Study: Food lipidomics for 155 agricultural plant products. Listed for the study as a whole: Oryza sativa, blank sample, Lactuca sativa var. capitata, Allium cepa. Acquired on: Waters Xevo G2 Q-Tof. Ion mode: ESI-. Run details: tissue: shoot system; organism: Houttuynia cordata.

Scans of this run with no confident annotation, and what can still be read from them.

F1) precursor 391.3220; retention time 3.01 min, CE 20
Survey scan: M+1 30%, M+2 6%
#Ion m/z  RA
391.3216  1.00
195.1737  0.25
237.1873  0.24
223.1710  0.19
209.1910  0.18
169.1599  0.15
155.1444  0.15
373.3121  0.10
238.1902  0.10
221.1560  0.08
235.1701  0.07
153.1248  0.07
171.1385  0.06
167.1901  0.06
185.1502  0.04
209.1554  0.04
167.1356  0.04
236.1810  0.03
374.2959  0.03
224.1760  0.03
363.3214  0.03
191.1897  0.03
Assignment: Ion formula probably C25H43O3-. This scan alone may not settle the call.

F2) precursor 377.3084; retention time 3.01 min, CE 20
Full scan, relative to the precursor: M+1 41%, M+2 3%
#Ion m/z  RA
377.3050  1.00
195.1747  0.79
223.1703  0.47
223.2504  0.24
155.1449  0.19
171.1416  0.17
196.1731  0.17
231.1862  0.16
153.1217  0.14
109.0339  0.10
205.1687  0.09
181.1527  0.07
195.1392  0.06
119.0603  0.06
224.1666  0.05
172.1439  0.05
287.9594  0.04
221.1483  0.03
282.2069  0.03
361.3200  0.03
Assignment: Ion formula probably C24H41O3-. This scan alone may not settle the call.
Assigned peaks: 155.1449 C10H19O-; 195.1392 C12H19O2- (C12H22O lost); 195.1747 C13H23O- (C11H18O2 lost); 223.1703 C14H23O2- (C10H18O lost); 377.3050 C24H41O3- precursor

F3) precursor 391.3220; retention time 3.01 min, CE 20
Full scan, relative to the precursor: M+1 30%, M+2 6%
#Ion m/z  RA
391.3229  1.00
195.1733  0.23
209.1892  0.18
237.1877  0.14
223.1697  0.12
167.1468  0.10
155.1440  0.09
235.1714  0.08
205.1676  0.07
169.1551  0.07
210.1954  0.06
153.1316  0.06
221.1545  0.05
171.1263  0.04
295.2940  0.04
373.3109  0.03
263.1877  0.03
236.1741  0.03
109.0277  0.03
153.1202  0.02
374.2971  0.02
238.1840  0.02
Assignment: Ion formula probably C25H43O3-. This scan alone may not settle the call.

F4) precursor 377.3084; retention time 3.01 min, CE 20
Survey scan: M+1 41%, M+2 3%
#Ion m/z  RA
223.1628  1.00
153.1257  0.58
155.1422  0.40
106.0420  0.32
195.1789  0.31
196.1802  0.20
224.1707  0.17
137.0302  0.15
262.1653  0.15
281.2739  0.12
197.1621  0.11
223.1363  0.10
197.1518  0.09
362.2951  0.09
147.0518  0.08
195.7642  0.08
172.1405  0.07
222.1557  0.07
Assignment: Composition C24H41O3-; not identified further. This scan alone may not settle the call.

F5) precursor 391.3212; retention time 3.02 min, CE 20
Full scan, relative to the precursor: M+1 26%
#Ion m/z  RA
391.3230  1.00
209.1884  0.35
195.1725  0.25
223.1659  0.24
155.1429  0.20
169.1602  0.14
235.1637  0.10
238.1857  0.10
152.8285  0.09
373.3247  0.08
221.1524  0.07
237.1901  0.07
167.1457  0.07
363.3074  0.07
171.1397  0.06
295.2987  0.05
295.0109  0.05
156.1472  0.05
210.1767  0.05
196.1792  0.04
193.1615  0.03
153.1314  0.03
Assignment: Ion formula probably C25H43O3-. This scan alone may not settle the call.

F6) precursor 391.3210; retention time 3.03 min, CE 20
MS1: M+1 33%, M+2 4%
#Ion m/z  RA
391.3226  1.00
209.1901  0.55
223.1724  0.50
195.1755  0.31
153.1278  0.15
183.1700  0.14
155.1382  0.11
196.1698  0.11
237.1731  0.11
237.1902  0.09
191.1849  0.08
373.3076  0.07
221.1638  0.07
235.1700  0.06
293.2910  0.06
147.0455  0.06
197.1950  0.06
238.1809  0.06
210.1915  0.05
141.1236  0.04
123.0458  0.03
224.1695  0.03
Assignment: Ion formula probably C25H43O3-.

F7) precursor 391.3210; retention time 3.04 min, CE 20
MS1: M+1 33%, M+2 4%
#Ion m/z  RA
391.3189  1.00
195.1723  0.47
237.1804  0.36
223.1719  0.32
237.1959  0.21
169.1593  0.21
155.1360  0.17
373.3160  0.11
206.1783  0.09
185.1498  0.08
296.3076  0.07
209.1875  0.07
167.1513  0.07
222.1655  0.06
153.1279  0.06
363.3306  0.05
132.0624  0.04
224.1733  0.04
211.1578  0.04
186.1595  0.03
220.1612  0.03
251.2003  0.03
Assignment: Ion formula probably C25H43O3-. This scan alone may not settle the call.

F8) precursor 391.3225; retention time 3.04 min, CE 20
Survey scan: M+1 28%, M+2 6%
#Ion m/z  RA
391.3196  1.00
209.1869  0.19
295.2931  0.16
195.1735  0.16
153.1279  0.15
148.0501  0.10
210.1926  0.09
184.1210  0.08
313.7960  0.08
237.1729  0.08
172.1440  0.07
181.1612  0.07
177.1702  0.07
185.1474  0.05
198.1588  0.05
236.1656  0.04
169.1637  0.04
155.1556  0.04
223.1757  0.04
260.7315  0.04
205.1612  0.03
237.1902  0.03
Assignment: Ion formula probably C25H43O3-.

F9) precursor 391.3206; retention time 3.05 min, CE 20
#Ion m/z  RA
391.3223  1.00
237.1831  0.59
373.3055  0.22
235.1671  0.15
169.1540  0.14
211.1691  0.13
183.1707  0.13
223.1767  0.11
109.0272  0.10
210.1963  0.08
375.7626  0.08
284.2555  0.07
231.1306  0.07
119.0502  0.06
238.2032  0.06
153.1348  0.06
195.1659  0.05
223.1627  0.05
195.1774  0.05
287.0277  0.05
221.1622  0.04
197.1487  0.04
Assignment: Ion formula probably C25H43O3-. This scan alone may not settle the call.

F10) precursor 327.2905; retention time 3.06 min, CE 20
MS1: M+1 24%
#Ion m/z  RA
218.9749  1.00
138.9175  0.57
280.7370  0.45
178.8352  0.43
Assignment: Composition C20H39O3-; not identified further. Some main peaks are unassigned, so the spectrum may be mixed.

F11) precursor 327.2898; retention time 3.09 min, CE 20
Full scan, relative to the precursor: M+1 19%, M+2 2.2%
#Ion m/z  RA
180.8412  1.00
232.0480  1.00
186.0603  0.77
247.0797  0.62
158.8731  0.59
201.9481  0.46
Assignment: Ion formula probably C20H39O3-. Some main peaks are unassigned, so the spectrum may be mixed.

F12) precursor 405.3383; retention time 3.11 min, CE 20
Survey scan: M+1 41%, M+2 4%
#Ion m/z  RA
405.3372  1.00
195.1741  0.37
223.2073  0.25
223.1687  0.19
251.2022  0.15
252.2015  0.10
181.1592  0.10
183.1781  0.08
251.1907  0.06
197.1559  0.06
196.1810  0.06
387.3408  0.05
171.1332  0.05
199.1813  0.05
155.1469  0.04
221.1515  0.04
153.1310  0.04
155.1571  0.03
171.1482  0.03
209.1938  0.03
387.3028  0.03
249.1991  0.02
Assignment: Ranked ion formulas (unconfirmed): C26H45O3- (score 0.66, explains 41%). Under C26H45O3-: peaks explained: 251.2022 C16H27O2-, 223.2073 C15H27O-, 223.1687 C14H23O2-, 195.1741 C13H23O-, 181.1592 C12H21O-.

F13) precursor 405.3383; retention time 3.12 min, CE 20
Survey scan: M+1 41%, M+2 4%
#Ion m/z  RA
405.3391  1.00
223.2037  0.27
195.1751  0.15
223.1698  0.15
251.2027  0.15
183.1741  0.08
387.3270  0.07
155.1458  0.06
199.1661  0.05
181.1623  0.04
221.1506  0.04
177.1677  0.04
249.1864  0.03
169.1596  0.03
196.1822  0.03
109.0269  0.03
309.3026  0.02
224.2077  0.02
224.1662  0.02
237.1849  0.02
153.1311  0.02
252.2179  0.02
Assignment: Ion formula probably C26H45O3-.
Assigned peaks: 169.1596 C11H21O-; 183.1741 C12H23O-; 195.1751 C13H23O-; 223.1698 C14H23O2- (C12H22O lost); 237.1849 C15H25O2- (C11H20O lost); 249.1864 C16H25O2- (C10H20O lost); 251.2027 C16H27O2- (C10H18O lost); 387.3270 C26H43O2- (H2O lost); 405.3391 C26H45O3- precursor

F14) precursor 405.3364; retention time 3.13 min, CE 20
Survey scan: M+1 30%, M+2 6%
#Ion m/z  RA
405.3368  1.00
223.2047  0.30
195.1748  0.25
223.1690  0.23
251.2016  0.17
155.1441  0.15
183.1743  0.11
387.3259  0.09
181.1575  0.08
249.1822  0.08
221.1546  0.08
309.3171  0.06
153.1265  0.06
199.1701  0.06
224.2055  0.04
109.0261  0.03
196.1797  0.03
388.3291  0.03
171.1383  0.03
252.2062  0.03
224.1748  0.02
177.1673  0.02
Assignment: Ion formula probably C26H45O3-.
Assigned peaks: 155.1441 C10H19O-; 171.1383 C10H19O2-; 183.1743 C12H23O-; 195.1748 C13H23O-; 199.1701 C12H23O2-; 221.1546 C14H21O2- (C12H24O lost); 223.1690 C14H23O2- (C12H22O lost); 251.2016 C16H27O2- (C10H18O lost); 309.3171 C21H41O- (C5H4O2 lost); 387.3259 C26H43O2- (H2O lost); 405.3368 C26H45O3- precursor

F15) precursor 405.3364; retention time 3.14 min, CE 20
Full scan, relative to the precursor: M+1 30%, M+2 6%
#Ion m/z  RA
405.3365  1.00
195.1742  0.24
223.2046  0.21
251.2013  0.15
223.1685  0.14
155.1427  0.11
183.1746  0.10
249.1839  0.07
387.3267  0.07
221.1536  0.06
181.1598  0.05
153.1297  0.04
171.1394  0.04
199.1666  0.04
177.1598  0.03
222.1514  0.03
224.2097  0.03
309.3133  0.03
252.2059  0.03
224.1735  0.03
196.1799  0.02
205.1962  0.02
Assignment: Ion formula probably C26H45O3-.
Assigned peaks: 171.1394 C10H19O2-; 181.1598 C12H21O-; 183.1746 C12H23O-; 195.1742 C13H23O-; 205.1962 C15H25-; 221.1536 C14H21O2- (C12H24O lost); 223.1685 C14H23O2- (C12H22O lost); 249.1839 C16H25O2- (C10H20O lost); 251.2013 C16H27O2- (C10H18O lost); 387.3267 C26H43O2- (H2O lost); 405.3365 C26H45O3- precursor

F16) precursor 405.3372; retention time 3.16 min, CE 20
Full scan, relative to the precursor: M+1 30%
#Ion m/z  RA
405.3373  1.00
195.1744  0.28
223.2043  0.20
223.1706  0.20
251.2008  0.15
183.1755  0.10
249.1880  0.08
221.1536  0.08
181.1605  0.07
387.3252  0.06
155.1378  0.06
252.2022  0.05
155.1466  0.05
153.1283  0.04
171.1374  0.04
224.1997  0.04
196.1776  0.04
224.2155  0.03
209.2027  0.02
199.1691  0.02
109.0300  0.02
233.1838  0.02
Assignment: Ion formula probably C26H45O3-.
Assigned peaks: 109.0300 C6H5O2-; 153.1283 C10H17O-; 181.1605 C12H21O-; 183.1755 C12H23O-; 195.1744 C13H23O-; 199.1691 C12H23O2-; 221.1536 C14H21O2- (C12H24O lost); 223.1706 C14H23O2- (C12H22O lost); 251.2008 C16H27O2- (C10H18O lost); 387.3252 C26H43O2- (H2O lost); 405.3373 C26H45O3- precursor

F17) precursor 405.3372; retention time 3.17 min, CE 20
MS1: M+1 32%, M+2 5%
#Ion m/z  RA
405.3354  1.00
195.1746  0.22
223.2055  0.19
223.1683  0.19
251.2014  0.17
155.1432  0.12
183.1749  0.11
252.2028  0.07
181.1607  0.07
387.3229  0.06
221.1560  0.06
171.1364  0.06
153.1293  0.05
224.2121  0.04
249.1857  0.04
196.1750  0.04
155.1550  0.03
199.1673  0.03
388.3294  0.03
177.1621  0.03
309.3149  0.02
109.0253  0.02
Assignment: Ion formula probably C26H45O3-.
Assigned peaks: 153.1293 C10H17O-; 155.1432 C10H19O-; 181.1607 C12H21O-; 183.1749 C12H23O-; 195.1746 C13H23O-; 223.2055 C15H27O- (C11H18O2 lost); 249.1857 C16H25O2- (C10H20O lost); 251.2014 C16H27O2- (C10H18O lost); 309.3149 C21H41O- (C5H4O2 lost); 405.3354 C26H45O3- precursor

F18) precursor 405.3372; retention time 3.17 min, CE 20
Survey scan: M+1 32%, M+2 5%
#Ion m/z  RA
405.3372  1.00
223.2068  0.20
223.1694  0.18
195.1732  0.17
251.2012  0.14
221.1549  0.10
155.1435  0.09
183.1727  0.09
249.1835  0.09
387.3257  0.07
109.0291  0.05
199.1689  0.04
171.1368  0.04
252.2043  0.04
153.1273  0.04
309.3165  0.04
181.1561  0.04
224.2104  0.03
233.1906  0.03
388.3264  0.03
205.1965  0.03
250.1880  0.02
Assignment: Ion formula probably C26H45O3-.
Assigned peaks: 109.0291 C6H5O2-; 153.1273 C10H17O-; 155.1435 C10H19O-; 199.1689 C12H23O2-; 205.1965 C15H25-; 221.1549 C14H21O2- (C12H24O lost); 223.1694 C14H23O2- (C12H22O lost); 223.2068 C15H27O- (C11H18O2 lost); 233.1906 C16H25O- (C10H20O2 lost); 251.2012 C16H27O2- (C10H18O lost); 309.3165 C21H41O- (C5H4O2 lost); 387.3257 C26H43O2- (H2O lost); 405.3372 C26H45O3- precursor

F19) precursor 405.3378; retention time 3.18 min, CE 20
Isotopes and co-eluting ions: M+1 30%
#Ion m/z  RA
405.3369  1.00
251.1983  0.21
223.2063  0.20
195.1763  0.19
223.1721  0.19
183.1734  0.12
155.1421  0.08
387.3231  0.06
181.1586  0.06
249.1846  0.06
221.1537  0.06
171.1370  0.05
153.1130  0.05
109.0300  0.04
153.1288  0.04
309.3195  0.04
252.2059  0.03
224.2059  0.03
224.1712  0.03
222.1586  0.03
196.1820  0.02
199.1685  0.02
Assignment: Low-mass fragments fit 153.1288 C10H17O-, 109.0300 C6H5O2-.

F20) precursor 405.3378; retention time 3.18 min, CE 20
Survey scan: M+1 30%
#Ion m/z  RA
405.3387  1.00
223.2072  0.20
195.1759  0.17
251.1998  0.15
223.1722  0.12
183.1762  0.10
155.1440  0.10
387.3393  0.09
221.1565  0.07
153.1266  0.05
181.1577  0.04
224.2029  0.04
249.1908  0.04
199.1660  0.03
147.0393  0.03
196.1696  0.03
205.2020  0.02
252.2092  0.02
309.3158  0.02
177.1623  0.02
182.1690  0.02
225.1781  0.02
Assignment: Ion formula probably C26H45O3-. This scan alone may not settle the call.
Assigned peaks: 155.1440 C10H19O-; 183.1762 C12H23O-; 195.1759 C13H23O-; 223.2072 C15H27O- (C11H18O2 lost); 251.1998 C16H27O2- (C10H18O lost); 309.3158 C21H41O- (C5H4O2 lost); 405.3387 C26H45O3- precursor

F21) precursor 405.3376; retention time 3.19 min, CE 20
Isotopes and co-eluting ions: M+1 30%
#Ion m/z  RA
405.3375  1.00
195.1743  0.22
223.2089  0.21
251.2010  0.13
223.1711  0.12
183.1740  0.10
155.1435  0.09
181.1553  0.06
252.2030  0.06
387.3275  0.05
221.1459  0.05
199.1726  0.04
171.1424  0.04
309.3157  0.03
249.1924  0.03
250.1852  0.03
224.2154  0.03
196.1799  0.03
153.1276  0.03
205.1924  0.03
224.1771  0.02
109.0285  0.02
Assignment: Ion formula probably C26H45O3-.
Assigned peaks: 109.0285 C6H5O2-; 153.1276 C10H17O-; 155.1435 C10H19O-; 183.1740 C12H23O-; 195.1743 C13H23O-; 223.1711 C14H23O2- (C12H22O lost); 251.2010 C16H27O2- (C10H18O lost); 309.3157 C21H41O- (C5H4O2 lost); 387.3275 C26H43O2- (H2O lost); 405.3375 C26H45O3- precursor

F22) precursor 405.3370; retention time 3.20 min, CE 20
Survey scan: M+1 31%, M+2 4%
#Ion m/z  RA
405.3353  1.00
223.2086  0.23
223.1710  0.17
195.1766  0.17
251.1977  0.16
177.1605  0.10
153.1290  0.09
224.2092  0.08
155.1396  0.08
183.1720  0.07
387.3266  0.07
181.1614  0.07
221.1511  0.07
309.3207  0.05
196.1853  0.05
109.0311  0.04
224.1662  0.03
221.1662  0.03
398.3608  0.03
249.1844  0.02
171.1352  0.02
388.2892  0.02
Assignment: Precursor loses H2O to 387.3266. Low-mass fragments fit 153.1290 C10H17O-.
